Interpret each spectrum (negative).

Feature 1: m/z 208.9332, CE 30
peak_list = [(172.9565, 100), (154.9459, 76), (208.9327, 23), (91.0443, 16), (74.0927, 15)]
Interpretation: Likely formula C7H5Cl3O ([M-H]-, ion C7H4Cl3O-). Estimated probability 0.72. It comes off at 0.3 min.

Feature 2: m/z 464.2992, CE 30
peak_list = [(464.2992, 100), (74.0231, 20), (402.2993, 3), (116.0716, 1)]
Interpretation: Assigned ions: 402.2993 C25H40NO3-, 74.0231 C2H4NO2-. [M-H]- of C26H43NO6; probably glycocholic acid, CC(CCC(=O)NCC(=O)O)C1CCC2C3C(O)CC4CC(O)CCC4(C)C3CC(O)C12C or a near isomer. Estimated probability 0.85. It comes off at 0.4 min.
Structure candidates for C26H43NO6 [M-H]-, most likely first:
glycohyocholic acid, CC(CCC(=O)NCC(=O)O)C1CCC2C3C(O)C(O)C4CC(O)CCC4(C)C3CCC12C: 16%
glycocholic acid, CC(CCC(=O)NCC(=O)O)C1CCC2C3C(O)CC4CC(O)CCC4(C)C3CC(O)C12C: 15%
CC(CCC(=O)NCC(=O)O)C1CCC2C3(O)CCC4CC(O)CCC4(C)C3CC(O)C12C: 3%
other: 66%

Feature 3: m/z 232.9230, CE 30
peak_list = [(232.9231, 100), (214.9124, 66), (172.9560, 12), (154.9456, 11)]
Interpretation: Likely inorganic or metal-containing ion. Estimated probability 0.80. It comes off at 0.3 min.

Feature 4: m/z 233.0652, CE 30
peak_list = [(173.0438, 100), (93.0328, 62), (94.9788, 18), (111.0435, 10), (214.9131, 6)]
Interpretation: Ion formula probably C9H13O7-. Estimated probability 0.90. It comes off at 0.4 min.

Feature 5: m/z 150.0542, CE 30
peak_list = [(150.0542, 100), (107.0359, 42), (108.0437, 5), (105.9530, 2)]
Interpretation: [M-H]- of C8H9NO2, probably Acetaminophen, CC(=O)Nc1ccc(O)cc1. A better scan would help confirm this. Estimated probability 0.80. It comes off at 0.5 min.
Structure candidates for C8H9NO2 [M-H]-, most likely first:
Acetaminophen, CC(=O)Nc1ccc(O)cc1: 80%
5-(2-oxopropyl)-1H-pyridin-2-one, CC(=O)Cc1ccc(=O)[nH]c1: 4%
other: 16%

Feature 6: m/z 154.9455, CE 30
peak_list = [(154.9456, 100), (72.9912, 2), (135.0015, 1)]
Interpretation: Ion formula probably C7HCl2-. Possibly formed in the source. It comes off at 0.3 min.

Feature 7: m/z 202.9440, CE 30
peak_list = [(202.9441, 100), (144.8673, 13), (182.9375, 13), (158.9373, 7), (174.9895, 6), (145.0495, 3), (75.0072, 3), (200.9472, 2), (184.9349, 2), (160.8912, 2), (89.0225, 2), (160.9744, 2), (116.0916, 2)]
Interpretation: Likely inorganic or metal-containing ion. Estimated probability 0.80. It comes off at 0.4 min.

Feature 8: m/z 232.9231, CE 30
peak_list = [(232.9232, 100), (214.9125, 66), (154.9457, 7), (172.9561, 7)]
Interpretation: Likely inorganic or metal-containing ion. Estimated probability 0.80. It comes off at 0.5 min.

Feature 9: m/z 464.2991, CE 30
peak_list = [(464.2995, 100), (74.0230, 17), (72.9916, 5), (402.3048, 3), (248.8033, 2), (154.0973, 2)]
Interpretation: Composition C26H42NO6-; not identified further. A better scan would help confirm this. It comes off at 0.5 min.

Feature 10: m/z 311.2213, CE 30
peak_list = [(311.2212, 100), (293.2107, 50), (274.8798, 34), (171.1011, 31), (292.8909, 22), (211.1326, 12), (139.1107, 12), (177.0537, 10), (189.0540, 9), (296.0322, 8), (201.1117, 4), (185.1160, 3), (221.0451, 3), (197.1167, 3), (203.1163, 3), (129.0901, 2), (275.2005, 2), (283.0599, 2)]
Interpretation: Likely formula C18H32O4 ([M-H]-, ion C18H31O4-). It comes off at 0.5 min.

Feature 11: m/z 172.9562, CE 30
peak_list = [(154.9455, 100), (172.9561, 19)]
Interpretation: Ion formula probably C7H3Cl2O-. Possibly formed in the source. Estimated probability 0.88. It comes off at 0.3 min.

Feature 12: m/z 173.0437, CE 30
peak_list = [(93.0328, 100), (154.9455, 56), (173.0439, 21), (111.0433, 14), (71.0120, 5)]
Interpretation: Peaks explained: 111.0433 C6H7O2-, 93.0328 C6H5O-. Likely formula C7H10O5 ([M-H]-, ion C7H9O5-). Estimated probability 0.77. It comes off at 0.4 min.
Structure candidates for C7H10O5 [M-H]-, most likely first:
shikimic acid, O=C(O)C1=CC(O)C(O)C(O)C1: 21%
3,4,5-trihydroxycyclohex-2-ene-1-carboxylic acid, O=C(O)C1C=C(O)C(O)C(O)C1: 12%
5,6-dihydroxy-2-oxabicyclo[2.2.1]heptane-3-carboxylic acid, O=C(O)C1OC2CC1C(O)C2O: 8%
O=C(O)C1CC(=O)C(O)C(O)C1: 6%
other: 53%

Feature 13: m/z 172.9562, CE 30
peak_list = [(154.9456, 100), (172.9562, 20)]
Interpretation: Ion formula probably C7H3Cl2O-. Possibly formed in the source. Estimated probability 0.82. It comes off at 0.5 min.

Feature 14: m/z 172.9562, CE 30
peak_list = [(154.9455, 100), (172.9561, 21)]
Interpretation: Ion formula probably C7H3Cl2O-. Possibly formed in the source. Estimated probability 0.82. It comes off at 0.5 min.

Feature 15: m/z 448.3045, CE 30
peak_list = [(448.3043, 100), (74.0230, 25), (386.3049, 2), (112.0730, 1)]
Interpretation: Composition C26H42NO5-; not identified further. A better scan would help confirm this. It comes off at 0.4 min.

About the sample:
Source: Homo sapiens
MS platform: Thermo Q Exactive Plus Orbitrap
Method: CSH, negative mode
Material: jejunum lumen supernatant
Time: time point 8
This injection: factor: Time point 8
Project: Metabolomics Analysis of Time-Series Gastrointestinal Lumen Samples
